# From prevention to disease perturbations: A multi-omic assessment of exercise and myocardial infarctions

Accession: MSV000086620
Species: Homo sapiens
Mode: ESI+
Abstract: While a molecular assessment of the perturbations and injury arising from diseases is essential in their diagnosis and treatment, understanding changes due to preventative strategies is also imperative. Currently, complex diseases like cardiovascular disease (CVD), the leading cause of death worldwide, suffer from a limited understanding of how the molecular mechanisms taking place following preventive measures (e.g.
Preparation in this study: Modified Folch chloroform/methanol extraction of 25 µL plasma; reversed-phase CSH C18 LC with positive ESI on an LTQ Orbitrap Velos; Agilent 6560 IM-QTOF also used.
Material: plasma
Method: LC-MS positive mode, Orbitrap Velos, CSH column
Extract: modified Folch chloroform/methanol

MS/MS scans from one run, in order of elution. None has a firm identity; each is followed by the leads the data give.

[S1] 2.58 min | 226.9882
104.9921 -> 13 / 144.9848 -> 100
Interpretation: Reads as salt cluster ion (C4H7O5Na4+).

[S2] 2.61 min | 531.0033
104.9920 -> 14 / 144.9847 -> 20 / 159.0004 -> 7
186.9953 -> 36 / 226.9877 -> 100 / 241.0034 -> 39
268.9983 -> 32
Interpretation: Reads as inorganic or metal-containing ion. A better scan would help confirm this.

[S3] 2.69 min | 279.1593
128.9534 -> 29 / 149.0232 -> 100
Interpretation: Ion formula probably C16H23O4+. A better scan would help confirm this.
Peak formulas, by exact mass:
- 149.0232 = C8H5O3+
Structure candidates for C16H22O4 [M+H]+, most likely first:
- Dibutyl phthalate, CCCCOC(=O)c1ccccc1C(=O)OCCCC, p=0.15
- not listed, p=0.85

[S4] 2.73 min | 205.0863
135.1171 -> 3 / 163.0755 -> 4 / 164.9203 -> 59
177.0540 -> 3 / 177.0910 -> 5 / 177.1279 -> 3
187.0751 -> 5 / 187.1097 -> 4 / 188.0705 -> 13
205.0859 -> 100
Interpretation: Reads as inorganic or metal-containing ion. A better scan would help confirm this.

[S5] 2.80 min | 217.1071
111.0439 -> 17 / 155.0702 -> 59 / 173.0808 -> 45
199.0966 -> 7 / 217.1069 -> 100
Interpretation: Mass differences fit H2O to 199.0966. Formula candidates: C10H17O5+ (score 0.85, explains 100%). Under C10H17O5+: assigned ions: 199.0966 C10H15O4+, 173.0808 C8H13O4+, 155.0702 C8H11O3+, 111.0439 C6H7O2+. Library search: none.

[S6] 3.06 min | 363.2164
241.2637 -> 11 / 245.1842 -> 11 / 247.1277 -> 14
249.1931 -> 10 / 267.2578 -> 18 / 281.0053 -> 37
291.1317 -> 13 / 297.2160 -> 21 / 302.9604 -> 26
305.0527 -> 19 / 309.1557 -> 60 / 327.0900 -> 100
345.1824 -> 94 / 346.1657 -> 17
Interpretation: The ion is C21H31O5+. A better scan would help confirm this. Some main peaks are unassigned, so the spectrum may be mixed.

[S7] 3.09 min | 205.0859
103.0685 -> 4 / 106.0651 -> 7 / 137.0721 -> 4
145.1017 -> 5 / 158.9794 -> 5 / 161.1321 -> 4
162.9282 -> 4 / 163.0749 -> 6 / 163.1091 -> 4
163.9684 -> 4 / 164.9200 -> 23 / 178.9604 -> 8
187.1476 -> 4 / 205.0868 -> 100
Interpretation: Ion formula probably C12H13O3+. A better scan would help confirm this.

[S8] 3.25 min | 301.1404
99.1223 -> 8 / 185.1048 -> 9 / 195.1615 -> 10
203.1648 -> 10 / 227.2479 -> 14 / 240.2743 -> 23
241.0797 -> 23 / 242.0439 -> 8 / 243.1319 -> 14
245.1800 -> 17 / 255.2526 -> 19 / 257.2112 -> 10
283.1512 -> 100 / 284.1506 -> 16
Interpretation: The ion is C16H22NaO4+. This ion alone may not settle the call.

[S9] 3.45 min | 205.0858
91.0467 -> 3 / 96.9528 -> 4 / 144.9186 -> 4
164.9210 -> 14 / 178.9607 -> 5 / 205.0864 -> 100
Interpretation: Ion formula probably C12H13O3+. A better scan would help confirm this.

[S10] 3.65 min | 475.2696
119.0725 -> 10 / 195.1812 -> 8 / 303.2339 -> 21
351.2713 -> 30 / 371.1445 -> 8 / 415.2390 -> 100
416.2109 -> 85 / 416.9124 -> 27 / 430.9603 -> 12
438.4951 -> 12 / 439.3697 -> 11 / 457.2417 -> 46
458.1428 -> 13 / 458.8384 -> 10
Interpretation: Ion formula probably C28H35N4O3+. A better scan would help confirm this.

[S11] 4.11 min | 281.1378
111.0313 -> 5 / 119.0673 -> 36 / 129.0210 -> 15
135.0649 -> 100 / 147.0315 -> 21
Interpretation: The ion is C15H21O5+. A better scan would help confirm this.
Peak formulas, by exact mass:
- 135.0649 = C5H11O4+
Structure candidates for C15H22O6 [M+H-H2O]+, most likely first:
- Cc1ccc(C2OC(CO)C(O)C(C(O)CO)O2)cc1C, p=0.09
- Cc1ccc(C2OCC(O)C(C(O)C(O)CO)O2)cc1C, p=0.05
- not listed, p=0.86

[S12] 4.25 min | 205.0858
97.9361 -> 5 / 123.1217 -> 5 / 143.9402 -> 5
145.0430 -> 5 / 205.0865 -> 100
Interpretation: Ion formula probably C12H13O3+. A better scan would help confirm this.

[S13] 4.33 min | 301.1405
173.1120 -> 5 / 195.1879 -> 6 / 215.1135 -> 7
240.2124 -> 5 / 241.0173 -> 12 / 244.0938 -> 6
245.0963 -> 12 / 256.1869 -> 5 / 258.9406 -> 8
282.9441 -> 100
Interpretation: Ion formula probably C16H22NaO4+. A better scan would help confirm this.

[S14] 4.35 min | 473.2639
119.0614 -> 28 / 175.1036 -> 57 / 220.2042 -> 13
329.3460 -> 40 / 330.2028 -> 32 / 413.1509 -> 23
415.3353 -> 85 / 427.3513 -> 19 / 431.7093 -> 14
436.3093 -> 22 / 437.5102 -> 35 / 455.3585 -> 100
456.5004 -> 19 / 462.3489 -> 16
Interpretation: Ion formula probably C26H37N2O6+. A better scan would help confirm this. Some main peaks are unassigned, so the spectrum may be mixed.

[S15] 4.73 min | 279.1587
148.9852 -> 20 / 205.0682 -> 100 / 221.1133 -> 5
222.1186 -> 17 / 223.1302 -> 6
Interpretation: Ion formula probably C16H23O4+. A better scan would help confirm this. Some main peaks are unassigned, so the spectrum may be mixed.
